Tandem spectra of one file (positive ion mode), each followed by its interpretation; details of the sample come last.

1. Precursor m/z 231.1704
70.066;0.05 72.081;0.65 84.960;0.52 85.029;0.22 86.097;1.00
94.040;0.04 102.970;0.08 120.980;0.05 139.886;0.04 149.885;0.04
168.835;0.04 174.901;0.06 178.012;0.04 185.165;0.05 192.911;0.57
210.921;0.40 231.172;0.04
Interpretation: Ion C11H23N2O3+, likely [M+H]+ of C11H22N2O3; structure open. This scan alone may not settle the call. (p = 0.91). It comes off at 41 s.

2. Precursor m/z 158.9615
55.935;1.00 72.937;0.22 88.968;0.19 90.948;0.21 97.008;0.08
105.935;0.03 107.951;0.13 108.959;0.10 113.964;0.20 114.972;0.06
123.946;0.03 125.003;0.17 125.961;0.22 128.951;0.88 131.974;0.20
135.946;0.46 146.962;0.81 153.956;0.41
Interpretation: Reads as inorganic or metal-containing ion. (p = 0.80). It comes off at 63 s.

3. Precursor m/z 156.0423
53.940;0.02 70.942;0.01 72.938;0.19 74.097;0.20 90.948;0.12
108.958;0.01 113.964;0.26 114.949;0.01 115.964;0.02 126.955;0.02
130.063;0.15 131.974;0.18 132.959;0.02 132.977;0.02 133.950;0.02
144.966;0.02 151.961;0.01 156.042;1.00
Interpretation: Reads as inorganic or metal-containing ion. This scan alone may not settle the call. (p = 0.78). It comes off at 63 s.

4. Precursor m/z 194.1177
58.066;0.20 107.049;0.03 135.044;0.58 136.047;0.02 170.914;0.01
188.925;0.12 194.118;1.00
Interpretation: Losses from the precursor: C3H9N to 135.044. Fragment formulas: 135.044 C8H7O2+, 107.049 C7H7O+, 58.066 C3H8N+. Tentatively (4-carboxyphenyl)methyl-trimethylazanium, C[N+](C)(C)Cc1ccc(C(=O)O)cc1 (C11H16NO2, [M]+). (p = 0.57). It comes off at 65 s.
Ranked candidates for C11H16NO2 [M]+: (4-carboxyphenyl)methyl-trimethylazanium, C[N+](C)(C)Cc1ccc(C(=O)O)cc1: 0.57; (3-carboxyphenyl)methyl-trimethylazanium, C[N+](C)(C)Cc1cccc(C(=O)O)c1: 0.06; none of these: 0.37

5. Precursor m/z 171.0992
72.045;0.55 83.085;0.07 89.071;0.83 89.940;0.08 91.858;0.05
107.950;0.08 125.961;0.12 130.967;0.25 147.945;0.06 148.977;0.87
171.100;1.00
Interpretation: Unknown. It comes off at 71 s.

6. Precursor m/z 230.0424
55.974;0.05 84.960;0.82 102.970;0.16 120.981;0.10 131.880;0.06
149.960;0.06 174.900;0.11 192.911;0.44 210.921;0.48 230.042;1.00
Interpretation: Reads as inorganic or metal-containing ion. (p = 0.80). It comes off at 78 s.

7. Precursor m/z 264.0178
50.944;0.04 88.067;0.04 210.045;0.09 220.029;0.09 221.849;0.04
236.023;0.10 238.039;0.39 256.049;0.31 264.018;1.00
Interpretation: Reads as metal adduct ion. (p = 0.68). It comes off at 79 s.

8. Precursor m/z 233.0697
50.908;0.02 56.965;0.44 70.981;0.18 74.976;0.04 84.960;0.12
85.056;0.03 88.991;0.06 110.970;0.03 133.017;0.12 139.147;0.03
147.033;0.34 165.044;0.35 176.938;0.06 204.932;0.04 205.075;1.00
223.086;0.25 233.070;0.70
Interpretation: Likely calcium adduct ion: CaC8H17O5+. (p = 0.78). It comes off at 83 s.

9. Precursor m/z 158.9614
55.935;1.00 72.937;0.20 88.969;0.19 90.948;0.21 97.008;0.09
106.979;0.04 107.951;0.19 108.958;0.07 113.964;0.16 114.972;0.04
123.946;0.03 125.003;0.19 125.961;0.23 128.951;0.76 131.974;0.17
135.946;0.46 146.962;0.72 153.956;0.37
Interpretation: Reads as inorganic or metal-containing ion. (p = 0.80). It comes off at 93 s.

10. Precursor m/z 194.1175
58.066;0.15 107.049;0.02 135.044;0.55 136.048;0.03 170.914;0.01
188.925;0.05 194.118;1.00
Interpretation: Losses from the precursor: C3H9N to 135.044. Tentatively (4-carboxyphenyl)methyl-trimethylazanium, C[N+](C)(C)Cc1ccc(C(=O)O)cc1 (C11H16NO2, [M]+). (p = 0.57). It comes off at 95 s.
Ranked candidates for C11H16NO2 [M]+: (4-carboxyphenyl)methyl-trimethylazanium, C[N+](C)(C)Cc1ccc(C(=O)O)cc1: 0.57; (3-carboxyphenyl)methyl-trimethylazanium, C[N+](C)(C)Cc1cccc(C(=O)O)c1: 0.06; none of these: 0.37

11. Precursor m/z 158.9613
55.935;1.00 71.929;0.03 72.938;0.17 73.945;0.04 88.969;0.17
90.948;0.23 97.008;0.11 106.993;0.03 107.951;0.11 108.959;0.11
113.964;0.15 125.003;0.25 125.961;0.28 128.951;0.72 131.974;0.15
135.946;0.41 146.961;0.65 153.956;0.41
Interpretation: Reads as inorganic or metal-containing ion. (p = 0.80). It comes off at 126 s.

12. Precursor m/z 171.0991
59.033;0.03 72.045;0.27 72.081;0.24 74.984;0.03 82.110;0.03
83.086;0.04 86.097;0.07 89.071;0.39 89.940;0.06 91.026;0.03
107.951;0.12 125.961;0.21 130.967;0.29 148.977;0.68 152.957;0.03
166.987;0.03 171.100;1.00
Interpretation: No annotation. It comes off at 131 s.

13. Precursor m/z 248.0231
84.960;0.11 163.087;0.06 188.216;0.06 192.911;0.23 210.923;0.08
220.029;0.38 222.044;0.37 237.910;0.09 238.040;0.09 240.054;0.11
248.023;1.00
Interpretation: Reads as metal adduct ion. (p = 0.53). It comes off at 133 s.

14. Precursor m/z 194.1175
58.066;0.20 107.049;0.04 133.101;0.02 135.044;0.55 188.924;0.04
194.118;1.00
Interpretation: Losses from the precursor: C3H9N to 135.044. Peaks explained: 135.044 C8H7O2+, 107.049 C7H7O+, 58.066 C3H8N+. Tentatively (4-carboxyphenyl)methyl-trimethylazanium, C[N+](C)(C)Cc1ccc(C(=O)O)cc1 (C11H16NO2, [M]+). (p = 0.58). It comes off at 150 s.
Ranked candidates for C11H16NO2 [M]+: (4-carboxyphenyl)methyl-trimethylazanium, C[N+](C)(C)Cc1ccc(C(=O)O)cc1: 0.58; (3-carboxyphenyl)methyl-trimethylazanium, C[N+](C)(C)Cc1cccc(C(=O)O)c1: 0.06; none of these: 0.36

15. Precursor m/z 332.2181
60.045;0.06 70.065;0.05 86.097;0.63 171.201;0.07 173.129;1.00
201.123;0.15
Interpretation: Main product ions: 201.123 C9H17N2O3+, 173.129 C8H17N2O2+, 86.097 C5H12N+, 60.045 C2H6NO+. Tentatively Ser-Ile-Leu, CCC(C)C(NC(=O)C(N)CO)C(=O)NC(CC(C)C)C(=O)O or a related isomer (C15H29N3O5, [M+H]+). Class: Carboxylic acids and derivatives. (p = 0.51). It comes off at 160 s.
Ranked candidates for C15H29N3O5 [M+H]+: Ser-Ile-Ile, CCC(C)C(NC(=O)C(NC(=O)C(N)CO)C(C)CC)C(=O)O: 0.16; Ser-Ile-Leu, CCC(C)C(NC(=O)C(N)CO)C(=O)NC(CC(C)C)C(=O)O: 0.10; Ser-Leu-Leu, CC(C)CC(NC(=O)C(CC(C)C)NC(=O)C(N)CO)C(=O)O: 0.04; Ser-Leu-Ile, CCC(C)C(NC(=O)C(CC(C)C)NC(=O)C(N)CO)C(=O)O: 0.04; none of these: 0.66

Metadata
Instrument: Q Exactive
Run type: blank
Method: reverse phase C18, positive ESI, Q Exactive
Title: ABX 3D Mouse Plates 1-16
Tags: 3DMouse
MassIVE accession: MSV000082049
